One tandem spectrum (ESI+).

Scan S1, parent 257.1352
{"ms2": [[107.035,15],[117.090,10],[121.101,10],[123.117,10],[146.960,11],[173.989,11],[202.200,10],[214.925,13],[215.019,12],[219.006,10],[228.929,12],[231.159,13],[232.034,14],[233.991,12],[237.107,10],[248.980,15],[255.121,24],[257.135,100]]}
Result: No confident formula. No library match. Elutes at 2.7 min.

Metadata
Source: Citrus medica
Mass spectrometer: maXis 4G
Run details: extract: ethanol; strain: Citron; material: leaf
Dataset: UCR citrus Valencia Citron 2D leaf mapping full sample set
